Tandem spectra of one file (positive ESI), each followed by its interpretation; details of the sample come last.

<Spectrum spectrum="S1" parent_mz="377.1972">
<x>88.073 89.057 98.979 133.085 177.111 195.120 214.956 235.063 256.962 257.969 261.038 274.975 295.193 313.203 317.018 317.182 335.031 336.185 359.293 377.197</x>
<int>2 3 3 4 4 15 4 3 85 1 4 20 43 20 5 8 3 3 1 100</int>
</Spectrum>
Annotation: Best ion formula, uncertain: C16H34NaO6S+. This spectrum alone may not be enough to confirm it. tR 2.3 min.

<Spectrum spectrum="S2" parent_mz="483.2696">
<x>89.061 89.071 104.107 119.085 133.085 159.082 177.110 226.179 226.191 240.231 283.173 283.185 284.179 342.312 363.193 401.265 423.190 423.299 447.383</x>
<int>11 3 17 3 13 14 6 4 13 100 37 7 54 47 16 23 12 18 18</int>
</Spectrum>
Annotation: By mass alone: 104.107 C5H14NO+, 89.061 C4H9O2+. Commonly read as 104.107 (choline), though other structures fit. tR 2.3 min.

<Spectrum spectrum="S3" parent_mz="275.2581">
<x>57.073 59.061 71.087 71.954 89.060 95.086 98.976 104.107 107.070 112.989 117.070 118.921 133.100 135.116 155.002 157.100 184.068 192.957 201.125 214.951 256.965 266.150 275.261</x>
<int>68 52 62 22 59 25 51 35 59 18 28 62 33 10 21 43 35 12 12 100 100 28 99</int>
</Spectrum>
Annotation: By mass alone: 107.070 C4H11O3+, 89.060 C4H9O2+, 59.061 C2H7N2+. Commonly read as 89.060 (polyethylene glycol unit), though other structures fit. tR 2.0 min.

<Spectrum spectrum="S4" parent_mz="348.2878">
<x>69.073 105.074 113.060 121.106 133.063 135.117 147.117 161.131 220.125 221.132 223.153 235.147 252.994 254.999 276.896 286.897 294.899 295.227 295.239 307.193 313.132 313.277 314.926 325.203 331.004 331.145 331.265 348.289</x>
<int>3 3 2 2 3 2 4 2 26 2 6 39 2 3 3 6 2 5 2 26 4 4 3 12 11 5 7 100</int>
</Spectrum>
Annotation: Best ion formula, uncertain: C22H38NO2+. This scan alone may not settle the call. Much of the strong signal is not assigned to this ion. tR 2.0 min.

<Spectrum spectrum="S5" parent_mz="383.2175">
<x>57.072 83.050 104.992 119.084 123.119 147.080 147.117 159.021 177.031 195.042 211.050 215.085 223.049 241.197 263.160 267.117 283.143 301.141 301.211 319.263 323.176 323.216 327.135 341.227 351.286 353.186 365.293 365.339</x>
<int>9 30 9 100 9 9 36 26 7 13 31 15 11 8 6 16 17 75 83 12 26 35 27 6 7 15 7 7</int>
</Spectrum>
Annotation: Best ion formula, uncertain: C22H32NaO4+. Another ion of the same compound would help confirm this. tR 2.3 min.

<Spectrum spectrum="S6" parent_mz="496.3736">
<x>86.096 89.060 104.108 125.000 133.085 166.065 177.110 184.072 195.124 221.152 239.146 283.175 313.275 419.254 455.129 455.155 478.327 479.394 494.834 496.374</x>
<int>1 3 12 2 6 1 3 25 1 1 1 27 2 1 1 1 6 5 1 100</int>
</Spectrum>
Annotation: Best ion formula, uncertain: C25H55NO6P+. tR 2.3 min.

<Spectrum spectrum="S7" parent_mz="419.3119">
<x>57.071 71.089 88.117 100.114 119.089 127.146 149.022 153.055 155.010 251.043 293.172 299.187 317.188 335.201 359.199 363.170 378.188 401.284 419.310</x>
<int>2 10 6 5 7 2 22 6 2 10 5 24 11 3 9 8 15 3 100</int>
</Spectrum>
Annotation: By mass alone: 153.055 C8H9O3+, 57.071 C4H9+. tR 2.3 min.

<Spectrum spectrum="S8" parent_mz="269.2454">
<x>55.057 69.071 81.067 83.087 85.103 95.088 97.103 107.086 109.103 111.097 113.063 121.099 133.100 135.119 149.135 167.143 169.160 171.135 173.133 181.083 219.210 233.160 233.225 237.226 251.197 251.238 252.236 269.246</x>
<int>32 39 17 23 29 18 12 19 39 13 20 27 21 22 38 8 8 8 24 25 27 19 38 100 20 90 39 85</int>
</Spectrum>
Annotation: Losses from the precursor: 2 H2O to 233.225. tR 2.3 min.

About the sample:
Source: Ovis aries
Study design: Pregnant sheep were exposed to three doses of bisphenol A (BPA) during gestation, and plasma lipid profiles were compared with untreated controls. The aim is to test whether gestational BPA exposure alters circulating free fatty acids and causes dyslipidemia.
This injection: material: plasma; dose: medium; treatment: gestational BPA
Study: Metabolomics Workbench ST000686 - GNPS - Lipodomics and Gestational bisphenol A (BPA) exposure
